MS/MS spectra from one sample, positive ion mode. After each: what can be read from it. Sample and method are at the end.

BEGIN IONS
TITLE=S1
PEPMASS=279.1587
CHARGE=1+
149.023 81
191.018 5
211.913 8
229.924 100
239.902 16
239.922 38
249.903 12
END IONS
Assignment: Best ion formula, uncertain: C16H23O4+. Some main peaks are unassigned, so the spectrum may be mixed. It comes off at 3.7 min.

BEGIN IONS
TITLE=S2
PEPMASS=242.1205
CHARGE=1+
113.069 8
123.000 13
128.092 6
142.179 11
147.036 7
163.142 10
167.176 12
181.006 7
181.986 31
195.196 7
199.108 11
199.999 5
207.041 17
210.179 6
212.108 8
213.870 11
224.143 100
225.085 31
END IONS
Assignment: Best ion formula, uncertain: C12H20NO2S+. A better scan would help confirm this. Some main peaks are unassigned, so the spectrum may be mixed. It comes off at 3.7 min.

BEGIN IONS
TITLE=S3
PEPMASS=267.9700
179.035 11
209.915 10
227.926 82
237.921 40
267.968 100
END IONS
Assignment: Reads as inorganic or metal-containing ion. (p = 0.80). It comes off at 3.7 min.

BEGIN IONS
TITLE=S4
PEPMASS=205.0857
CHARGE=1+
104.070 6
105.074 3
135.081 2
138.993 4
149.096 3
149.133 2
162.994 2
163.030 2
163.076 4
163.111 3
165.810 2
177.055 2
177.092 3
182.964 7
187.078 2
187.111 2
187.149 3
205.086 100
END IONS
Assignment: The ion is C12H13O3+. A better scan would help confirm this. It comes off at 3.7 min.

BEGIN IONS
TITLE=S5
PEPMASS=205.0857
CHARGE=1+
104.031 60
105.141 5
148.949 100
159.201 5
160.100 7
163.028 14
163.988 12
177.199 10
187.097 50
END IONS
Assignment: The ion is C12H13O3+. A better scan would help confirm this. Some main peaks are unassigned, so the spectrum may be mixed. It comes off at 3.7 min.

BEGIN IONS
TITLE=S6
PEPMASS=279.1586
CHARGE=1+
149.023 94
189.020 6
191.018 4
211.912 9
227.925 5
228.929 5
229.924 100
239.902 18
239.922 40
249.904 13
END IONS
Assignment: Best ion formula, uncertain: C16H23O4+. Some main peaks are unassigned, so the spectrum may be mixed. It comes off at 3.8 min.

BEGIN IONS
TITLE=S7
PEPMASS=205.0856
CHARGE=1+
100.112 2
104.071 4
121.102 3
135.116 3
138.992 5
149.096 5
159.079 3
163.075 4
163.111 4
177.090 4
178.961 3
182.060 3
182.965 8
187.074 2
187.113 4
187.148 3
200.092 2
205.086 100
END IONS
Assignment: Best ion formula, uncertain: C12H13O3+. It comes off at 3.9 min.

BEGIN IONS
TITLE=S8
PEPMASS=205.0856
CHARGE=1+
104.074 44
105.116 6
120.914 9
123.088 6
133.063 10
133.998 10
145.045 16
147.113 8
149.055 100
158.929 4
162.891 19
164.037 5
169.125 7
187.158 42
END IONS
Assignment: Best ion formula, uncertain: C12H13O3+. A better scan would help confirm this. Some main peaks are unassigned, so the spectrum may be mixed. It comes off at 3.9 min.

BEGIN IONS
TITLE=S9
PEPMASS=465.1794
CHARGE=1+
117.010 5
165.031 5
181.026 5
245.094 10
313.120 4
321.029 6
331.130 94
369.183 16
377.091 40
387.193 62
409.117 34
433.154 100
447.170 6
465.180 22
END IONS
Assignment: Formula candidates: C20H35O8P2+ (100% of fragment height). If right, neutral C20H34O8P2, [M+H]+. If C20H35O8P2+: peaks explained: 447.170 C20H33O7P2+, 433.154 C19H31O7P2+, 409.117 C16H27O8P2+, 377.091 C15H23O7P2+, 369.183 C19H30O5P+, 321.029 C11H15O7P2+, 313.120 C15H22O5P+, 245.094 C11H18O4P+, 181.026 C5H10O5P+, 165.031 C5H10O4P+. Neutral losses: CH4O to 433.154, C4H8 to 409.117. It comes off at 3.9 min.

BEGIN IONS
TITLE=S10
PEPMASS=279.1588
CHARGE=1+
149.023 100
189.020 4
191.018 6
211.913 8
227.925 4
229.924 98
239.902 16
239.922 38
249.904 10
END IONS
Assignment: [M+H]+ of C16H22O4; a weak lead is Dibutyl phthalate, CCCCOC(=O)c1ccccc1C(=O)OCCCC or something close to it. Some main peaks are unassigned, so the spectrum may be mixed. It comes off at 4.0 min.

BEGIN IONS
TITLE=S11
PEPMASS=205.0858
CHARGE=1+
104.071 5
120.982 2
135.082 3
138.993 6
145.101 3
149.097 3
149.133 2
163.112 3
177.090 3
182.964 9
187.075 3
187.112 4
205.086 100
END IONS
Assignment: Best ion formula, uncertain: C12H13O3+. A better scan would help confirm this. It comes off at 4.0 min.

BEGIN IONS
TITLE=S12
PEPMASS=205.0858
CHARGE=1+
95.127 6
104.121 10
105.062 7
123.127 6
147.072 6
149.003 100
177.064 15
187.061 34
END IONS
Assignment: Best ion formula, uncertain: C12H13O3+. A better scan would help confirm this. Some main peaks are unassigned, so the spectrum may be mixed. It comes off at 4.0 min.

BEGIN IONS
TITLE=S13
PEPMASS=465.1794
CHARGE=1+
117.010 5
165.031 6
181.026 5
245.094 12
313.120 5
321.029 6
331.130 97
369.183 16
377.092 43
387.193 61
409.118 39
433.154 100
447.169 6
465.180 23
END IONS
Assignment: Formula candidates: C20H35O8P2+ (100% of fragment height). If right, neutral C20H34O8P2, [M+H]+. If C20H35O8P2+: main product ions: 447.169 C20H33O7P2+, 433.154 C19H31O7P2+, 409.118 C16H27O8P2+, 377.092 C15H23O7P2+, 369.183 C19H30O5P+, 321.029 C11H15O7P2+, 313.120 C15H22O5P+, 245.094 C11H18O4P+, 181.026 C5H10O5P+, 165.031 C5H10O4P+. Neutral losses: CH4O to 433.154, C4H8 to 409.118. It comes off at 4.0 min.

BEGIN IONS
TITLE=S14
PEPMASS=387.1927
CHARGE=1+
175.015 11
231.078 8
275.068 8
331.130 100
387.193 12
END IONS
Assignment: Formula candidates: C19H32O6P+ (100% of fragment height). Neutral losses: C4H8 to 331.130. It comes off at 4.1 min.

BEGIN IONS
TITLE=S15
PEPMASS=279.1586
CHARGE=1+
149.023 100 C8H5O3+
211.913 4
229.924 62
239.903 11
239.922 22
249.904 6
END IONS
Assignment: [M+H]+ of C16H22O4; a weak lead is Dibutyl phthalate, CCCCOC(=O)c1ccccc1C(=O)OCCCC or something close to it. (p = 0.62). It comes off at 4.2 min.
Ranked candidates for C16H22O4 [M+H]+: Dibutyl phthalate, CCCCOC(=O)c1ccccc1C(=O)OCCCC, p=0.62 | something else, p=0.38

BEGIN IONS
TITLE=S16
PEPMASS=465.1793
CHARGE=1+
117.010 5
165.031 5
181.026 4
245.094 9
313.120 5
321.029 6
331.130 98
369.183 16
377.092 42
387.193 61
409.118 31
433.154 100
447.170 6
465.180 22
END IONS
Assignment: Formula candidates: C20H35O8P2+ (100% of fragment height). If right, neutral C20H34O8P2, [M+H]+. If C20H35O8P2+: fragments: 447.170 C20H33O7P2+, 433.154 C19H31O7P2+, 409.118 C16H27O8P2+, 377.092 C15H23O7P2+, 369.183 C19H30O5P+, 321.029 C11H15O7P2+, 313.120 C15H22O5P+, 245.094 C11H18O4P+, 181.026 C5H10O5P+, 165.031 C5H10O4P+. Neutral losses: CH4O to 433.154, C4H8 to 409.118. It comes off at 4.2 min.

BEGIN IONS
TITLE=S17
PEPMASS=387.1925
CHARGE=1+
175.015 11 C8H8KO2+
231.078 8 C12H16KO2+
275.068 9 C13H16KO4+
331.130 100 C17H24KO4+
387.193 12 precursor
END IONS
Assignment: Best ion formula, uncertain: C21H32KO4+. This ion alone may not settle the call. (p = 0.58). It comes off at 4.3 min.

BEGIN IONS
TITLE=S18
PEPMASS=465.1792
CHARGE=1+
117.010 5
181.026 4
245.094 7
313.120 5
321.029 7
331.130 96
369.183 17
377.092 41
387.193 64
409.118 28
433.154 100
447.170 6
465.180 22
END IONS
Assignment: Formula candidates: C20H35O8P2+ (100% of fragment height). If right, neutral C20H34O8P2, [M+H]+. If C20H35O8P2+: assigned ions: 447.170 C20H33O7P2+, 433.154 C19H31O7P2+, 409.118 C16H27O8P2+, 377.092 C15H23O7P2+, 369.183 C19H30O5P+, 321.029 C11H15O7P2+, 313.120 C15H22O5P+, 245.094 C11H18O4P+, 181.026 C5H10O5P+. Neutral losses: CH4O to 433.154, C4H8 to 409.118. It comes off at 4.4 min.

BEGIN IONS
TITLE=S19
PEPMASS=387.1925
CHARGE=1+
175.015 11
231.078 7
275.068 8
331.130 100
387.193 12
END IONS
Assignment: Formula candidates: C19H32O6P+ (100% of fragment height). If C19H32O6P+: fragment formulas: 331.130 C15H24O6P+, 275.068 C11H16O6P+, 231.078 C10H16O4P+, 175.015 C6H8O4P+. Neutral losses: C4H8 to 331.130. It comes off at 4.4 min.

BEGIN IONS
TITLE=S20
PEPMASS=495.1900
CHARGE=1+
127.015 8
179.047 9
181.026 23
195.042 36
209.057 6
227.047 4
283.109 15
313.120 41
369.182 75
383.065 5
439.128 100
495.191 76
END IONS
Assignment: Formula candidates: C21H37O9P2+ (100% of fragment height). If right, neutral C21H36O9P2, [M+H]+. If C21H37O9P2+: fragments: 439.128 C17H29O9P2+, 383.065 C13H21O9P2+, 369.182 C19H30O5P+, 313.120 C15H22O5P+, 283.109 C14H20O4P+, 227.047 C10H12O4P+, 209.057 C7H14O5P+, 195.042 C6H12O5P+, 181.026 C5H10O5P+, 179.047 C6H12O4P+, 127.015 C2H8O4P+. Neutral losses: C4H8 to 439.128. It comes off at 4.4 min.

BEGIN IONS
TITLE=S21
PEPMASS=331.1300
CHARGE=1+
101.060 7 C5H9O2+
145.104 5
175.015 86 C6H8O4P+
186.058 8
227.047 8 C10H12O4P+
231.078 23 C10H16O4P+
275.068 21 C11H16O6P+
331.131 100 precursor
END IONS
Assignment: Best ion formula, uncertain: C15H24O6P+. (p = 0.50). It comes off at 4.5 min.
Ranked candidates for C15H23O6P [M+H]+: CCCCOP(=O)(OCC1(CO)COC1)Oc1ccccc1 (in silico), p=0.15 | something else, p=0.85

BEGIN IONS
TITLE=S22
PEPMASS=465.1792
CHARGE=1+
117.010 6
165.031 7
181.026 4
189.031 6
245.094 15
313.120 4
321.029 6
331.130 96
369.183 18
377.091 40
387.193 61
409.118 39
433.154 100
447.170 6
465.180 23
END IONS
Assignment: Formula candidates: C20H35O8P2+ (100% of fragment height). If right, neutral C20H34O8P2, [M+H]+. If C20H35O8P2+: fragments: 447.170 C20H33O7P2+, 433.154 C19H31O7P2+, 409.118 C16H27O8P2+, 377.091 C15H23O7P2+, 369.183 C19H30O5P+, 321.029 C11H15O7P2+, 313.120 C15H22O5P+, 245.094 C11H18O4P+, 189.031 C7H10O4P+, 181.026 C5H10O5P+, 165.031 C5H10O4P+. Neutral losses: CH4O to 433.154, C4H8 to 409.118. It comes off at 4.5 min.

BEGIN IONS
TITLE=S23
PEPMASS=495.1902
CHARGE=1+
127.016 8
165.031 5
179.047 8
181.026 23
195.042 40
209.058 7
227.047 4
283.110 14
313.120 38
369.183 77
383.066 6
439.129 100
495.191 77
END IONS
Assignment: Formula candidates: C21H37O9P2+ (96% of fragment height). If right, neutral C21H36O9P2, [M+H]+. If C21H37O9P2+: fragment formulas: 439.129 C17H29O9P2+, 383.066 C13H21O9P2+, 369.183 C19H30O5P+, 313.120 C15H22O5P+, 283.110 C14H20O4P+, 227.047 C10H12O4P+, 209.058 C7H14O5P+, 195.042 C6H12O5P+, 181.026 C5H10O5P+, 179.047 C6H12O4P+, 165.031 C5H10O4P+, 127.016 C2H8O4P+. Neutral losses: C4H8 to 439.129. It comes off at 4.6 min.

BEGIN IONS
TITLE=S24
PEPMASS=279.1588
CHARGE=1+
149.023 100 C8H5O3+
223.075 6
229.924 40
239.902 6
239.921 17
249.903 6
END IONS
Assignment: [M+H]+ of C16H22O4; a weak lead is Dibutyl phthalate, CCCCOC(=O)c1ccccc1C(=O)OCCCC or something close to it. (p = 0.61). It comes off at 4.6 min.
Ranked candidates for C16H22O4 [M+H]+: Dibutyl phthalate, CCCCOC(=O)c1ccccc1C(=O)OCCCC, p=0.61 | something else, p=0.39

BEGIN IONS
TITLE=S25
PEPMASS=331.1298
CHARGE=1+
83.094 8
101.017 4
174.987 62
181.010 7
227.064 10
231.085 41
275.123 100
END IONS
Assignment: Best ion formula, uncertain: C18H15N6O+. Possibly formed in the source. Some main peaks are unassigned, so the spectrum may be mixed. It comes off at 4.6 min.

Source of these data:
Organism: Homo sapiens
Acquired on: LTQ Velos ETD
Material: blood plasma
Clinical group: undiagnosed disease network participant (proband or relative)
Method: LC-MS/MS lipidomics positive mode
Title: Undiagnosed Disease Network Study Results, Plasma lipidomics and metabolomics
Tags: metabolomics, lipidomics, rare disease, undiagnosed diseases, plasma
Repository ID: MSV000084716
